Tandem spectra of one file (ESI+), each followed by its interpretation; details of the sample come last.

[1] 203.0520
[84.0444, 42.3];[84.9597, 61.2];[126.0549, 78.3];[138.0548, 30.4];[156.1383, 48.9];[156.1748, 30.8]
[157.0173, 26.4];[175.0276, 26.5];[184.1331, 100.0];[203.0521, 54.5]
Fragments with one fitting formula: 138.0548 C7H8NO2+, 126.0549 C6H8NO2+, 84.0444 C4H6NO+. No confident formula. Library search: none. Observed at 1.7 min.

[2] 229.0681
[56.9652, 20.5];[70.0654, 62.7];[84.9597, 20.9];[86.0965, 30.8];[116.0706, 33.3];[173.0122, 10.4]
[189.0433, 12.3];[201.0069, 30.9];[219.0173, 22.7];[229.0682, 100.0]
Fragments with one fitting formula: 70.0654 C4H8N+. No confident formula. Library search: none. Observed at 1.5 min.

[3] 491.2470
[84.0809, 16.7] = C5H10N+;[110.0964, 13.0] = C7H12N+;[112.1119, 16.8] = C7H14N+;[127.0866, 20.5] = C6H11N2O+;[169.0972, 55.0] = C8H13N2O2+;[201.0692, 38.1] = C16H9+
[222.1599, 19.6] = C12H20N3O+;[240.1704, 38.4] = C12H22N3O2+;[306.1297, 22.9];[491.2464, 100.0] = precursor
Ion formula probably C22H36N4NaO7+. Another ion of the same compound would help confirm this. (p = 0.65). Observed at 1.6 min.

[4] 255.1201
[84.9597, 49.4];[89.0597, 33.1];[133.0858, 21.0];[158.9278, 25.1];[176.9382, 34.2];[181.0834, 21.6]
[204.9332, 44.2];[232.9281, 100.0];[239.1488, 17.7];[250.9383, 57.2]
Likely inorganic or metal-containing ion. (p = 0.80). Observed at 1.5 min.

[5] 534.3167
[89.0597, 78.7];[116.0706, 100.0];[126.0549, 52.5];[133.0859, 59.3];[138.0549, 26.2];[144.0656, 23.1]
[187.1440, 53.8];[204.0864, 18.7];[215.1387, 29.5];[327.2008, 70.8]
Tentative formulas, best first: C28H44N3O7+ 0.60. Top candidate: [M+H]+ of C28H43N3O7. Assuming C28H44N3O7+: assigned ions: 215.1387 C10H19N2O3+, 204.0864 C8H14NO5+, 187.1440 C9H19N2O2+, 144.0656 C6H10NO3+, 138.0549 C7H8NO2+, 126.0549 C6H8NO2+, 116.0706 C5H10NO2+. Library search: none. Observed at 1.7 min.

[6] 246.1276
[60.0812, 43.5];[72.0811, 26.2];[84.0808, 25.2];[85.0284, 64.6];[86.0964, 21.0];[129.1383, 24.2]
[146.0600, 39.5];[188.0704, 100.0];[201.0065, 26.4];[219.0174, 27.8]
Fragments with one fitting formula: 129.1383 C7H17N2+, 86.0964 C5H12N+, 85.0284 C4H5O2+, 84.0808 C5H10N+, 72.0811 C4H10N+, 60.0812 C3H10N+. No confident formula. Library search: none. Observed at 1.1 min.

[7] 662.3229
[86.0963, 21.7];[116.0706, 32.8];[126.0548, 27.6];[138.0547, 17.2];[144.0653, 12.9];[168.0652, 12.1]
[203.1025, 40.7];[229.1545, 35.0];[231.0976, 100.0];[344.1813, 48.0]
Fragments with one fitting formula: 144.0653 C6H10NO3+, 138.0547 C7H8NO2+, 126.0548 C6H8NO2+, 116.0706 C5H10NO2+, 86.0963 C5H12N+. No confident formula. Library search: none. Observed at 1.6 min.

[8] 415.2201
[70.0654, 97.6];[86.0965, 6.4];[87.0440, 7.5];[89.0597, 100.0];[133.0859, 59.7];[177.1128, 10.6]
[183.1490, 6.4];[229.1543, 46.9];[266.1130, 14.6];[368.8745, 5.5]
Fragments with one fitting formula: 89.0597 C4H9O2+, 87.0440 C4H7O2+, 86.0965 C5H12N+, 70.0654 C4H8N+. No confident formula. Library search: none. Observed at 1.7 min.

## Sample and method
Sample origin: Homo sapiens
Mass spectrometer: Q Exactive
Study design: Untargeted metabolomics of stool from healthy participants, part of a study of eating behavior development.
Extract: ethanol-water (9:1)
Material: stool
Clinical group: healthy
Method: C18 RP-UHPLC, Q Exactive, positive mode
Title: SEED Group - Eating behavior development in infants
